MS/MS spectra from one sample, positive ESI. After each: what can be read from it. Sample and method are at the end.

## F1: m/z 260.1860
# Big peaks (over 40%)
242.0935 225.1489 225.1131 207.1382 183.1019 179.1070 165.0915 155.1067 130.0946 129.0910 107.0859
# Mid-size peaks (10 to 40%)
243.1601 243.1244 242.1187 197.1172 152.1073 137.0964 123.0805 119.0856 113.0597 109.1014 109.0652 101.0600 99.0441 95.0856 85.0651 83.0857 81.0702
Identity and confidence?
Tentative composition C13H26NO4+. RT 4.9 min.
Fragment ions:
- m/z 243.1601 C13H23O4+ (loss of NH3)
- m/z 225.1489 C13H21O3+ (loss of H2O + NH3)
- m/z 207.1382 C13H19O2+ (loss of 2 H2O + NH3)
- m/z 197.1172 C11H17O3+ (loss of C2H9NO)
- m/z 183.1019 C10H15O3+ (loss of C3H11NO)
- m/z 179.1070 C11H15O2+ (loss of C2H11NO2)
- m/z 165.0915 C10H13O2+ (loss of C3H13NO2)
- m/z 155.1067 C9H15O2+
- m/z 137.0964 C9H13O+
- m/z 129.0910 C7H13O2+
- m/z 123.0805 C8H11O+
- m/z 119.0856 C9H11+
- m/z 113.0597 C6H9O2+
- m/z 109.1014 C8H13+
- m/z 109.0652 C7H9O+
- m/z 107.0859 C8H11+
- m/z 101.0600 C5H9O2+
- m/z 99.0441 C5H7O2+
- m/z 95.0856 C7H11+
- m/z 85.0651 C5H9O+
- m/z 83.0857 C6H11+
- m/z 81.0702 C6H9+

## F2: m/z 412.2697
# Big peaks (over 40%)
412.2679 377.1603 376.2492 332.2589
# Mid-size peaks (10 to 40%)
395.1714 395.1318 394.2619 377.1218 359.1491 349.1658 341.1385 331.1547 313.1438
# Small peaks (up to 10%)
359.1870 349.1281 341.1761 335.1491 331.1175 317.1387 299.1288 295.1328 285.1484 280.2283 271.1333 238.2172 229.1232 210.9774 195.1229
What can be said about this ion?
Tentative composition C22H38NO6+. RT 4.7 min.

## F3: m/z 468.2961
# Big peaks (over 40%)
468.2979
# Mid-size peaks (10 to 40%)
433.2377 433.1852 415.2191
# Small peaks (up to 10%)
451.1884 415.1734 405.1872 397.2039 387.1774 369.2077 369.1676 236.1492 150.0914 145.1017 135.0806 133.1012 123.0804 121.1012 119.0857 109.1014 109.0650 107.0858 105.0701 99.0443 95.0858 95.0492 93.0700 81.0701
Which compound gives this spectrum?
Tentative composition C25H42NO7+. RT 7.0 min.
Fragment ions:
- m/z 468.2979 precursor
- m/z 369.2077 C23H29O4+ (loss of C2H13NO3)
- m/z 236.1492 C10H22NO5+
- m/z 150.0914 C9H12NO+
- m/z 145.1017 C11H13+
- m/z 135.0806 C9H11O+
- m/z 133.1012 C10H13+
- m/z 123.0804 C8H11O+
- m/z 119.0857 C9H11+
- m/z 109.1014 C8H13+
- m/z 109.0650 C7H9O+
- m/z 107.0858 C8H11+
- m/z 105.0701 C8H9+
- m/z 99.0443 C5H7O2+
- m/z 95.0858 C7H11+
- m/z 95.0492 C6H7O+
- m/z 93.0700 C7H9+
- m/z 81.0701 C6H9+

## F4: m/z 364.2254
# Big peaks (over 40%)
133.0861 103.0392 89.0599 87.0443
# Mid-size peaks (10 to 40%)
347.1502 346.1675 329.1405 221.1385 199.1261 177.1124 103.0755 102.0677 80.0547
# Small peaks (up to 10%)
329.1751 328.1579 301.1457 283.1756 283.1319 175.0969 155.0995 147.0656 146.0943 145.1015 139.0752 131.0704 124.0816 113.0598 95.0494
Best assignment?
Fragments with one fitting formula: 147.0656 C6H11O4+, 133.0861 C6H13O3+, 131.0704 C6H11O3+, 113.0598 C6H9O2+, 103.0755 C5H11O2+, 103.0392 C4H7O3+, 89.0599 C4H9O2+, 87.0443 C4H7O2+. Often a marker: 133.0861 (polyethylene glycol unit), 89.0599 (polyethylene glycol unit); isomers are possible. RT 4.8 min.

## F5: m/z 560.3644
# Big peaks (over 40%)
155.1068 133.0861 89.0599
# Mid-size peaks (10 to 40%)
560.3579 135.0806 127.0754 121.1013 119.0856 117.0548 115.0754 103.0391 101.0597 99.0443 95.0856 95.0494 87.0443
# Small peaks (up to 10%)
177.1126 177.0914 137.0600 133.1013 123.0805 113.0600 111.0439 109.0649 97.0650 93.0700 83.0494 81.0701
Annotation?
C25H54NO12+; most likely C25H50O12 as [M+NH4]+. No structure assigned. A better scan would help confirm this. RT 6.2 min.
Fragment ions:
- m/z 177.1126 C8H17O4+
- m/z 177.0914 C11H13O2+
- m/z 155.1068 C9H15O2+
- m/z 137.0600 C8H9O2+
- m/z 135.0806 C9H11O+
- m/z 133.1013 C10H13+
- m/z 133.0861 C6H13O3+
- m/z 127.0754 C7H11O2+
- m/z 123.0805 C8H11O+
- m/z 119.0856 C9H11+
- m/z 117.0548 C5H9O3+
- m/z 115.0754 C6H11O2+
- m/z 113.0600 C6H9O2+
- m/z 111.0439 C6H7O2+
- m/z 109.0649 C7H9O+
- m/z 103.0391 C4H7O3+
- m/z 101.0597 C5H9O2+
- m/z 99.0443 C5H7O2+
- m/z 97.0650 C6H9O+
- m/z 95.0856 C7H11+
- m/z 95.0494 C6H7O+
- m/z 93.0700 C7H9+
- m/z 89.0599 C4H9O2+
- m/z 87.0443 C4H7O2+
- m/z 83.0494 C5H7O+
- m/z 81.0701 C6H9+

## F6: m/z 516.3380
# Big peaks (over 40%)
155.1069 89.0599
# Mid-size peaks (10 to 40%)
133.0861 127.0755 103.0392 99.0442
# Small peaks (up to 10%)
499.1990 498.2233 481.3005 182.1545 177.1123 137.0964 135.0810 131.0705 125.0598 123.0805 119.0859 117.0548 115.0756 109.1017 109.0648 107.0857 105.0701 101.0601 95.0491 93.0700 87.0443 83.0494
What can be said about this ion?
C23H50NO11+; most likely C23H46O11 as [M+NH4]+. No structure assigned. A better scan would help confirm this. RT 6.0 min.
Fragment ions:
- m/z 481.3005 C23H45O10+ (loss of H2O + NH3)
- m/z 182.1545 C11H20NO+
- m/z 177.1123 C8H17O4+
- m/z 155.1069 C9H15O2+
- m/z 137.0964 C9H13O+
- m/z 135.0810 C9H11O+
- m/z 133.0861 C6H13O3+
- m/z 131.0705 C6H11O3+
- m/z 127.0755 C7H11O2+
- m/z 125.0598 C7H9O2+
- m/z 123.0805 C8H11O+
- m/z 119.0859 C9H11+
- m/z 117.0548 C5H9O3+
- m/z 115.0756 C6H11O2+
- m/z 109.1017 C8H13+
- m/z 109.0648 C7H9O+
- m/z 107.0857 C8H11+
- m/z 105.0701 C8H9+
- m/z 103.0392 C4H7O3+
- m/z 101.0601 C5H9O2+
- m/z 99.0442 C5H7O2+
- m/z 95.0491 C6H7O+
- m/z 93.0700 C7H9+
- m/z 89.0599 C4H9O2+
- m/z 87.0443 C4H7O2+
- m/z 83.0494 C5H7O+

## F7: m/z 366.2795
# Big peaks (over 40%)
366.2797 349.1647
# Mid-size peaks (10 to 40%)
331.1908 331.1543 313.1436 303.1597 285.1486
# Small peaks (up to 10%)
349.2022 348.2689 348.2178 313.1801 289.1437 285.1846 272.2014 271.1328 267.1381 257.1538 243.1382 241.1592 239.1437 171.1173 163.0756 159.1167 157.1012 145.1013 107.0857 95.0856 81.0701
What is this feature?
Neutral losses: H2O to 348.2689. Fragments with one fitting formula: 171.1173 C13H15+, 159.1167 C12H15+, 157.1012 C12H13+, 145.1013 C11H13+, 107.0857 C8H11+, 95.0856 C7H11+, 81.0701 C6H9+. RT 6.4 min.

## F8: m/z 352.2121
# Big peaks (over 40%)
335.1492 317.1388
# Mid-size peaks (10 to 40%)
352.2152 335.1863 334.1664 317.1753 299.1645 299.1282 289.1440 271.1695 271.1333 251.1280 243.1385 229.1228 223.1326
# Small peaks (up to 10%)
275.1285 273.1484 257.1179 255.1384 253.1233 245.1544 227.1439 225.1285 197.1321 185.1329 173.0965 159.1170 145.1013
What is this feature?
Neutral losses: NH3 to 335.1863, H2O + NH3 to 317.1753. Fragments with one fitting formula: 159.1170 C12H15+, 145.1013 C11H13+. RT 5.4 min.

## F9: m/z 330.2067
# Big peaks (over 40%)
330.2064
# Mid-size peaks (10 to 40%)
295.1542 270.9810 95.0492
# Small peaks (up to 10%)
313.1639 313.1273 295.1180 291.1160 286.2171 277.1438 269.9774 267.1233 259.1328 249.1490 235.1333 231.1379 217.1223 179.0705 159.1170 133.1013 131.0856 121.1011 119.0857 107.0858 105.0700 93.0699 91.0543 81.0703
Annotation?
Neutral losses: CO2 to 286.2171. Fragments with one fitting formula: 159.1170 C12H15+, 133.1013 C10H13+, 131.0856 C10H11+, 119.0857 C9H11+, 107.0858 C8H11+, 105.0700 C8H9+, 95.0492 C6H7O+, 93.0699 C7H9+, 91.0543 C7H7+, 81.0703 C6H9+. Often a marker: 91.0543 (benzyl or tropylium); isomers are possible. RT 5.3 min.

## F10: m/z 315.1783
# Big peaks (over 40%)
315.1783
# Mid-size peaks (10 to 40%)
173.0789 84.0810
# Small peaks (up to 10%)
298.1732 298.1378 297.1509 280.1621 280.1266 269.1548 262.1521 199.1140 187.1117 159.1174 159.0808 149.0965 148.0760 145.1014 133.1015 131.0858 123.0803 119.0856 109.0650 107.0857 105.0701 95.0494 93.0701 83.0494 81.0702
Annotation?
Fragments with one fitting formula: 159.1174 C12H15+, 149.0965 C10H13O+, 145.1014 C11H13+, 133.1015 C10H13+, 131.0858 C10H11+, 123.0803 C8H11O+, 119.0856 C9H11+, 109.0650 C7H9O+, 107.0857 C8H11+, 105.0701 C8H9+, 95.0494 C6H7O+, 93.0701 C7H9+, 84.0810 C5H10N+, 83.0494 C5H7O+, 81.0702 C6H9+. Often a marker: 84.0810 (lysine or pipecolate immonium); isomers are possible. RT 6.1 min.

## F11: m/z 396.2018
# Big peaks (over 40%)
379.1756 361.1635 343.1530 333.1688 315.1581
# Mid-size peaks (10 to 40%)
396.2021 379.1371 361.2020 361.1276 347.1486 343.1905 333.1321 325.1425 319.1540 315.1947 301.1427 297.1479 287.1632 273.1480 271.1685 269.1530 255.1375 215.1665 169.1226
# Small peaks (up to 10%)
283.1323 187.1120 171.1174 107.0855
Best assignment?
C20H30NO7+; most likely C20H26O7 as [M+NH4]+. No structure assigned. RT 6.4 min.

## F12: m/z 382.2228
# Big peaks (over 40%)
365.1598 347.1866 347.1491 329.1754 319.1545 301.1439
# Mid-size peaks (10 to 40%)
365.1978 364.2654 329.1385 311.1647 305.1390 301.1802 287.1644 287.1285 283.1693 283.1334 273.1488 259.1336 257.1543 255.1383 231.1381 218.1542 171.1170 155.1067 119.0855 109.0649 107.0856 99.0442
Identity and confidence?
C20H32NO6+; most likely C20H28O6 as [M+NH4]+. No structure assigned. RT 6.0 min.
Fragment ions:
- m/z 347.1866 C20H27O5+ (loss of H2O + NH3)
- m/z 329.1754 C20H25O4+ (loss of 2 H2O + NH3)
- m/z 319.1545 C18H23O5+ (loss of C2H9NO)
- m/z 311.1647 C20H23O3+ (loss of H9NO3)
- m/z 305.1390 C17H21O5+ (loss of C3H11NO)
- m/z 301.1802 C19H25O3+ (loss of CH7NO3)
- m/z 301.1439 C18H21O4+ (loss of C2H11NO2)
- m/z 287.1644 C18H23O3+ (loss of C2H9NO3)
- m/z 287.1285 C17H19O4+ (loss of C3H13NO2)
- m/z 283.1693 C19H23O2+ (loss of CH9NO4)
- m/z 283.1334 C18H19O3+ (loss of C2H13NO3)
- m/z 273.1488 C17H21O3+
- m/z 257.1543 C17H21O2+
- m/z 255.1383 C17H19O2+
- m/z 231.1381 C15H19O2+
- m/z 218.1542 C14H20NO+
- m/z 171.1170 C13H15+
- m/z 155.1067 C9H15O2+
- m/z 119.0855 C9H11+
- m/z 109.0649 C7H9O+
- m/z 107.0856 C8H11+
- m/z 99.0442 C5H7O2+

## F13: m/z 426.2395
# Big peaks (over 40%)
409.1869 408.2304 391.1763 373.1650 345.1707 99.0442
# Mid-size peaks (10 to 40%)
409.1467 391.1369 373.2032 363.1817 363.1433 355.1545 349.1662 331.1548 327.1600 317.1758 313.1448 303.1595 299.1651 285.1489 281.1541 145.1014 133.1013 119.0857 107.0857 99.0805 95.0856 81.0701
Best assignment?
Fragments with one fitting formula: 145.1014 C11H13+, 133.1013 C10H13+, 119.0857 C9H11+, 107.0857 C8H11+, 99.0805 C6H11O+, 99.0442 C5H7O2+, 95.0856 C7H11+, 81.0701 C6H9+. RT 6.0 min.

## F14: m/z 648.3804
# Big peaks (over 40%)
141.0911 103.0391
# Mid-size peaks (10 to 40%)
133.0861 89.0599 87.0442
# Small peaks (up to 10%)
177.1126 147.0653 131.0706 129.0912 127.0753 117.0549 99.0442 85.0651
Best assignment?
Candidate ion formulas, none certain: C28H58NO15+, score 0.85. The first would be C28H54O15 as [M+NH4]+. If C28H58NO15+: fragments: 177.1126 C8H17O4+, 147.0653 C6H11O4+, 141.0911 C8H13O2+, 133.0861 C6H13O3+, 131.0706 C6H11O3+, 129.0912 C7H13O2+, 103.0391 C4H7O3+, 99.0442 C5H7O2+, 89.0599 C4H9O2+, 87.0442 C4H7O2+. RT 5.8 min.

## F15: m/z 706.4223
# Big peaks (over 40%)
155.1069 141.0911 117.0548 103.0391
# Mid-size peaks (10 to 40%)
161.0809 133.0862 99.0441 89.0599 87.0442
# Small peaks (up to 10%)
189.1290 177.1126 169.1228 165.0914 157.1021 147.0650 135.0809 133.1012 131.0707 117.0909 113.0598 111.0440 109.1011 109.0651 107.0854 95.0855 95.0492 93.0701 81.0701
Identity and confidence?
Candidate ion formulas, none certain: C31H64NO16+, score 0.47. Fragments with one fitting formula: 169.1228 C10H17O2+, 161.0809 C7H13O4+, 155.1069 C9H15O2+, 141.0911 C8H13O2+, 133.0862 C6H13O3+, 131.0707 C6H11O3+, 117.0548 C5H9O3+, 103.0391 C4H7O3+, 99.0441 C5H7O2+, 89.0599 C4H9O2+, 87.0442 C4H7O2+. Often a marker: 133.0862 (polyethylene glycol unit), 89.0599 (polyethylene glycol unit); isomers are possible. RT 6.5 min.

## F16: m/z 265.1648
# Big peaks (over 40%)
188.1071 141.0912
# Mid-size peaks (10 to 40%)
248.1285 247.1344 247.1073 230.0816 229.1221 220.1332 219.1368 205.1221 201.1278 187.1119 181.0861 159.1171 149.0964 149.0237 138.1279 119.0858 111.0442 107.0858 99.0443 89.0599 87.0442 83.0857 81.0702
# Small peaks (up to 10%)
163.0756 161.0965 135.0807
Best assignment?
Tentative composition C12H25O6+. RT 4.7 min.

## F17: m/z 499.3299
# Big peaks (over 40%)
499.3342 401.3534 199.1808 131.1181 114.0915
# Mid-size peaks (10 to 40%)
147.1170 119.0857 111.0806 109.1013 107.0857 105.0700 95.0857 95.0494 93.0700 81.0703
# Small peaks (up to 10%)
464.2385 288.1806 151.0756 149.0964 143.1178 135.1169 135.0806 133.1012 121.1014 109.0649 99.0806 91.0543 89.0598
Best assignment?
Candidate ion formulas, none certain: C26H48N2O5P+, score 0.67. If C26H48N2O5P+: assigned ions: 401.3534 C26H45N2O+, 199.1808 C11H23N2O+, 151.0756 C9H11O2+, 149.0964 C10H13O+, 147.1170 C11H15+, 143.1178 C7H15N2O+, 135.1169 C10H15+, 135.0806 C9H11O+, 133.1012 C10H13+, 131.1181 C6H15N2O+, 119.0857 C9H11+, 114.0915 C6H12NO+, 111.0806 C7H11O+, 109.1013 C8H13+, 109.0649 C7H9O+, 107.0857 C8H11+, 105.0700 C8H9+, 99.0806 C6H11O+, 95.0857 C7H11+, 95.0494 C6H7O+, 93.0700 C7H9+, 91.0543 C7H7+, 81.0703 C6H9+. Neutral losses: H3PO4 to 401.3534. RT 6.8 min.

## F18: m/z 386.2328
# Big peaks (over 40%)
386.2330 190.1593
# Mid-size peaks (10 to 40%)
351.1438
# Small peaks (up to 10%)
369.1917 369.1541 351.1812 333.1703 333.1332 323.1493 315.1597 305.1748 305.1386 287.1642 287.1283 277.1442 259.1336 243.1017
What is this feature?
Candidate ion formulas, none certain: C23H32NO4+, score 0.71. The first would be C23H31NO4 as [M+H]+. If C23H32NO4+: assigned ions: 315.1597 C19H23O4+, 305.1748 C18H25O4+, 287.1283 C17H19O4+, 190.1593 C13H20N+. RT 5.5 min.

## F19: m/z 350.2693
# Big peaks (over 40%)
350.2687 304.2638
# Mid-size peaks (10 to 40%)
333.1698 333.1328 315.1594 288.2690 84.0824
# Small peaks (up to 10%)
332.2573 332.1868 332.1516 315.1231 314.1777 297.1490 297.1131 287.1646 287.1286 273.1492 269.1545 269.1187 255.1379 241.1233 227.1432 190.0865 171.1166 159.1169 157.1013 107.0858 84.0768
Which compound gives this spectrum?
Ion formula C21H36NO3+; adduct and structure open. RT 6.1 min.

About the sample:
Source given for the study: Ocean Environmental Samples
Acquired on: Q Exactive
Study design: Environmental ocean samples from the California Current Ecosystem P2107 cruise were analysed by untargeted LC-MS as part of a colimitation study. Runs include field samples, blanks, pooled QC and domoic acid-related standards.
Method: Q Exactive
Title: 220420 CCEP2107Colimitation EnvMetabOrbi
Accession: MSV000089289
